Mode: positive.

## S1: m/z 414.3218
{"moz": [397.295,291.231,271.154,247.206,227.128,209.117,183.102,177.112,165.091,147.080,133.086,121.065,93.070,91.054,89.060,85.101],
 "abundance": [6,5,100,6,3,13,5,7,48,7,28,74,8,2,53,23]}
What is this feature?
Ion C23H44NO5+, likely [M+NH4]+ of C23H40O5; structure open. Elutes at 642 s.
Peak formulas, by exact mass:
- 397.295 C23H41O5+ loss of NH3
- 271.154 C14H23O5+
- 209.117 C12H17O3+
- 183.102 C10H15O3+
- 165.091 C10H13O2+
- 147.080 C10H11O+
- 121.065 C8H9O+
- 93.070 C7H9+
- 85.101 C6H13+
Ranked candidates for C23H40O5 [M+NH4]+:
- 0.30 CCCCCCC(C)(C)c1ccc(OCCOCCOCCOCCO)cc1
- 0.70 none of these

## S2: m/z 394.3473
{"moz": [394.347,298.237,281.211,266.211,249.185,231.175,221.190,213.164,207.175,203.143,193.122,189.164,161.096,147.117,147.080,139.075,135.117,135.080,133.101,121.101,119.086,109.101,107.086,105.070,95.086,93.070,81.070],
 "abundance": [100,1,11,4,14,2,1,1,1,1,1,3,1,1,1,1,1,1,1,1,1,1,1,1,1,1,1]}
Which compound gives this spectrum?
Tentative composition C28H44N+. This spectrum alone may not be enough to confirm it. Elutes at 643 s.

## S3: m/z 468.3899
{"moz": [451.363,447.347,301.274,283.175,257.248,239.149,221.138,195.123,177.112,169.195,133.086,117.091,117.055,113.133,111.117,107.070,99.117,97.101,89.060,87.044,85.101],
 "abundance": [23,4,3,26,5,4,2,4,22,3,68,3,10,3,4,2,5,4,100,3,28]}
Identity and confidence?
Ion C24H54NO7+, likely [M+NH4]+ of C24H50O7; structure open. Elutes at 643 s.
Peak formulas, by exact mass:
- 451.363 C24H51O7+ loss of NH3
- 283.175 C12H27O7+
- 257.248 C16H33O2+
- 239.149 C10H23O6+
- 117.055 C5H9O3+
- 99.117 C7H15+
- 85.101 C6H13+
Ranked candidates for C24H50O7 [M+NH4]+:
- 0.38 Hexaethylene glycol monododecyl ether, CCCCCCCCCCCCOCCOCCOCCOCCOCCOCCO
- 0.05 CCCCCCCCCCC(C)OCCOCCOCCOCCOCCOCCO (in silico)
- 0.57 none of these

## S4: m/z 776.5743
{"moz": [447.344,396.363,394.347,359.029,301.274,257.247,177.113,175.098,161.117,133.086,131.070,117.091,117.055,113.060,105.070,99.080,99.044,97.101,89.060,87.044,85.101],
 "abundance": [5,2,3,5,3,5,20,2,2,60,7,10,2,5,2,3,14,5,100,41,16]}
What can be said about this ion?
Ion C38H82NO14+, likely [M+NH4]+ of C38H78O14; structure open. Elutes at 647 s.
Peak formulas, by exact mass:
- 257.247 C16H33O2+
- 131.070 C6H11O3+
- 117.091 C6H13O2+
- 113.060 C6H9O2+
- 99.044 C5H7O2+
- 97.101 C7H13+
- 89.060 C4H9O2+
- 87.044 C4H7O2+
- 85.101 C6H13+
Ranked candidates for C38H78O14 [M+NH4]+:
- 0.30 CCCCCCCCCCCCOCCOCCOCCOCCOCCOCCOCCOCCOCCOCCOCCOCCOCCO
- 0.70 none of these

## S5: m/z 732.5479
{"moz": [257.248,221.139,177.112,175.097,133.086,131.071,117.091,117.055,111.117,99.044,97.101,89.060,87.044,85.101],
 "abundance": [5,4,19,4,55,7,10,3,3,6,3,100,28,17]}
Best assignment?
Tentatively CCCCCCCCCCCCOCCOCCOCCOCCOCCOCCOCCOCCOCCOCCOCCOCCO or a related isomer (C36H74O13, [M+NH4]+). Elutes at 648 s.
Peak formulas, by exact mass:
- 257.248 C16H33O2+
- 131.071 C6H11O3+
- 117.091 C6H13O2+
- 99.044 C5H7O2+
- 89.060 C4H9O2+
- 87.044 C4H7O2+
- 85.101 C6H13+
Ranked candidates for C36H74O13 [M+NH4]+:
- 0.54 CCCCCCCCCCCCOCCOCCOCCOCCOCCOCCOCCOCCOCCOCCOCCOCCO
- 0.46 none of these

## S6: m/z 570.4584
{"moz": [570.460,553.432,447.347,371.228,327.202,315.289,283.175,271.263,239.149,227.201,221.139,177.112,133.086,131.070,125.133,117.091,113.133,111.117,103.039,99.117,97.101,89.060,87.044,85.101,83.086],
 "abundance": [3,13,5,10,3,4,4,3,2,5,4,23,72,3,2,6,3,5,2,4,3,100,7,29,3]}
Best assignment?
Ion C29H64NO9+, likely [M+NH4]+ of C29H60O9; structure open. Likely class: Organooxygen compounds. Elutes at 649 s.
Peak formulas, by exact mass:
- 570.460 C29H64NO9+ (precursor)
- 553.432 C29H61O9+ loss of NH3
- 371.228 C16H35O9+
- 227.201 C14H27O2+
- 221.139 C10H21O5+
- 117.091 C6H13O2+
- 111.117 C8H15+
- 89.060 C4H9O2+
- 87.044 C4H7O2+
- 85.101 C6H13+
Ranked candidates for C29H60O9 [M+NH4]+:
- 0.24 CCCCCCCCCCCCCOCCOCCOCCOCCOCCOCCOCCOCCO
- 0.04 CCCCCCCCCCCCOCCOCCOCCOCCOCCOCCOCCOCCOC
- 0.03 CC(C)CCCCCCCCCCOCCOCCOCCOCCOCCOCCOCCOCCO
- 0.69 none of these

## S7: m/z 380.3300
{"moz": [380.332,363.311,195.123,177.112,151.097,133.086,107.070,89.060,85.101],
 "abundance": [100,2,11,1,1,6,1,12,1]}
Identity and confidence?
Small ions: 151.097 C6H15O4+, 107.070 C4H11O3+, 89.060 C4H9O2+, 85.101 C6H13+. Commonly read as 89.060 (polyethylene glycol unit), though other structures fit. No confident formula. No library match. Elutes at 650 s.

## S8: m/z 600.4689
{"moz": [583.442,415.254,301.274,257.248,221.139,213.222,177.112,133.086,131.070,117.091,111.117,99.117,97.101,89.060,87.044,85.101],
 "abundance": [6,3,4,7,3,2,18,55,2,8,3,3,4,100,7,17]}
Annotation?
Tentatively CCCCCCCCCCOCC(C)OCC(C)OCCOCCOCCOCCOCCOCCOCCO or a related isomer (C30H62O10, [M+NH4]+). Likely class: Organooxygen compounds. Elutes at 650 s.
Peak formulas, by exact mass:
- 583.442 C30H63O10+ loss of NH3
- 301.274 C18H37O3+
- 257.248 C16H33O2+
- 117.091 C6H13O2+
- 97.101 C7H13+
- 89.060 C4H9O2+
- 87.044 C4H7O2+
- 85.101 C6H13+
Ranked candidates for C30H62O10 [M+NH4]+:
- 0.50 CCCCCCCCCCOCC(C)OCC(C)OCCOCCOCCOCCOCCOCCOCCO
- 0.03 Polidocanol, CCCCCCCCCCCCOCCOCCOCCOCCOCCOCCOCCOCCOCCO
- 0.47 none of these

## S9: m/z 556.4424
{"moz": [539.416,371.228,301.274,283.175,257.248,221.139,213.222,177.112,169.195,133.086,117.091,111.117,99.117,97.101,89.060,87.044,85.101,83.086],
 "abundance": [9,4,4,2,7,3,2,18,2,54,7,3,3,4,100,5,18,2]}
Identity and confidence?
Tentatively Octaethylene glycol monododecyl ether, CCCCCCCCCCCCOCCOCCOCCOCCOCCOCCOCCOCCO or a related isomer (C28H58O9, [M+NH4]+). Likely class: Organooxygen compounds. Elutes at 651 s.
Peak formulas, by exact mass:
- 539.416 C28H59O9+ loss of NH3
- 371.228 C16H35O9+
- 257.248 C16H33O2+
- 117.091 C6H13O2+
- 97.101 C7H13+
- 89.060 C4H9O2+
- 87.044 C4H7O2+
- 85.101 C6H13+
Ranked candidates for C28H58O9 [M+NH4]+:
- 0.58 Octaethylene glycol monododecyl ether, CCCCCCCCCCCCOCCOCCOCCOCCOCCOCCOCCOCCO
- 0.42 none of these

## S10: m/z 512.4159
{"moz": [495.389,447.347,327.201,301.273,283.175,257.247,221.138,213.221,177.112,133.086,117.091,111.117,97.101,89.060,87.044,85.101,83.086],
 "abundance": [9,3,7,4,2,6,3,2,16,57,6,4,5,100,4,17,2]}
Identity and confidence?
[M+NH4]+ of C26H54O8; probably Dodecylheptaglycol, CCCCCCCCCCCCOCCOCCOCCOCCOCCOCCOCCO or a near isomer. Elutes at 652 s.
Peak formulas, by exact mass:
- 495.389 C26H55O8+ loss of NH3
- 327.201 C14H31O8+
- 257.247 C16H33O2+
- 117.091 C6H13O2+
- 97.101 C7H13+
- 89.060 C4H9O2+
- 85.101 C6H13+
Ranked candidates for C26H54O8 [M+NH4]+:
- 0.70 Dodecylheptaglycol, CCCCCCCCCCCCOCCOCCOCCOCCOCCOCCOCCO
- 0.30 none of these

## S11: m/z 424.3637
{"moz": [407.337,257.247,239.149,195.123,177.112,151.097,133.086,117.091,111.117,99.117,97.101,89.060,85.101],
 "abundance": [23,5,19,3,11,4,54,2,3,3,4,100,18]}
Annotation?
[M+NH4]+ of C22H46O6; probably Laureth-5, CCCCCCCCCCCCOCCOCCOCCOCCOCCO or a near isomer. Likely class: Organooxygen compounds. Elutes at 653 s.
Peak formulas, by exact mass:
- 407.337 C22H47O6+ loss of NH3
- 239.149 C10H23O6+
- 85.101 C6H13+
Ranked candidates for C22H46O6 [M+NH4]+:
- 0.82 Laureth-5, CCCCCCCCCCCCOCCOCCOCCOCCOCCO
- 0.18 none of these

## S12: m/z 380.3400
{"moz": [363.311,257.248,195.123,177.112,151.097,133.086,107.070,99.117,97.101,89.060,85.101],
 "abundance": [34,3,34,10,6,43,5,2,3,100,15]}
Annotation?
Small ions: 151.097 C6H15O4+, 107.070 C4H11O3+, 89.060 C4H9O2+, 85.101 C6H13+. Commonly read as 89.060 (polyethylene glycol unit), though other structures fit. No confident formula. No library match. Elutes at 654 s.

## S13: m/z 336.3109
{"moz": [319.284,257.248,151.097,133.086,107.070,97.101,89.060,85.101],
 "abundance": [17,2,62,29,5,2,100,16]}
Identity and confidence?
[M+NH4]+ of C18H38O4; probably Triethylene Glycol Monododecyl Ether, CCCCCCCCCCCCOCCOCCOCCO or a near isomer. Elutes at 655 s.
Peak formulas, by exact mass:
- 319.284 C18H39O4+ loss of NH3
- 151.097 C6H15O4+
- 107.070 C4H11O3+
- 85.101 C6H13+
Ranked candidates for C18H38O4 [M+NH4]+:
- 0.72 Triethylene Glycol Monododecyl Ether, CCCCCCCCCCCCOCCOCCOCCO
- 0.06 2-[2-[2-(10-methylundecoxy)ethoxy]ethoxy]ethanol, CC(C)CCCCCCCCCOCCOCCOCCO
- 0.05 2-[2-[2-(3-methylundecoxy)ethoxy]ethoxy]ethanol, CCCCCCCCC(C)CCOCCOCCOCCO
- 0.04 2-[2-[2-(9-methylundecoxy)ethoxy]ethoxy]ethanol, CCC(C)CCCCCCCCOCCOCCOCCO
- 0.03 2-[2-[2-(5-methylundecoxy)ethoxy]ethoxy]ethanol, CCCCCCC(C)CCCCOCCOCCOCCO
- 0.10 none of these

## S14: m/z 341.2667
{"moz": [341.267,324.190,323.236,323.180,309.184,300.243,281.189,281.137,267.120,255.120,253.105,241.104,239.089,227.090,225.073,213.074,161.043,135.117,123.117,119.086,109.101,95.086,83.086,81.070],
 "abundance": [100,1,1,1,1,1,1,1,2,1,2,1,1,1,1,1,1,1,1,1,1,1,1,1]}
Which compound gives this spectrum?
Tentative composition C18H38NaO4+. A better scan would help confirm this. Elutes at 656 s.

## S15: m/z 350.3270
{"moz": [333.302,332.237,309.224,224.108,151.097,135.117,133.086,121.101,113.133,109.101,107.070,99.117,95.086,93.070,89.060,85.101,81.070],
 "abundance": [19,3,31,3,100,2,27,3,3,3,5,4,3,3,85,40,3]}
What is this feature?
Tentatively 2-[2-(2-tridecoxyethoxy)ethoxy]ethanol, CCCCCCCCCCCCCOCCOCCOCCO or a related isomer (C19H40O4, [M+NH4]+). Elutes at 656 s.
Peak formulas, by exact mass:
- 151.097 C6H15O4+
- 107.070 C4H11O3+
- 99.117 C7H15+
- 85.101 C6H13+
Ranked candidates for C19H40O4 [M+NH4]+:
- 0.57 2-[2-(2-tridecoxyethoxy)ethoxy]ethanol, CCCCCCCCCCCCCOCCOCCOCCO
- 0.43 none of these

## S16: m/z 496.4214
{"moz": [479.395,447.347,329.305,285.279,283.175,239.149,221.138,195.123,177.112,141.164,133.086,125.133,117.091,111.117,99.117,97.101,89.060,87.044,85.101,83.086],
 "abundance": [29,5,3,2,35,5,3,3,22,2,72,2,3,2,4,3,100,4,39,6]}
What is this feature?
Tentatively 3,6,9,12,15,18-Hexaoxadotriacontan-1-ol, CCCCCCCCCCCCCCOCCOCCOCCOCCOCCOCCO or a related isomer (C26H54O7, [M+NH4]+). Elutes at 659 s.
Peak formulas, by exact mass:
- 479.395 C26H55O7+ loss of NH3
- 283.175 C12H27O7+
- 239.149 C10H23O6+
- 87.044 C4H7O2+
- 85.101 C6H13+
- 83.086 C6H11+
Ranked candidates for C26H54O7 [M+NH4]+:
- 0.59 3,6,9,12,15,18-Hexaoxadotriacontan-1-ol, CCCCCCCCCCCCCCOCCOCCOCCOCCOCCOCCO
- 0.41 none of these

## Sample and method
Source given for the study: environmental samples
MS platform: Q Exactive
Run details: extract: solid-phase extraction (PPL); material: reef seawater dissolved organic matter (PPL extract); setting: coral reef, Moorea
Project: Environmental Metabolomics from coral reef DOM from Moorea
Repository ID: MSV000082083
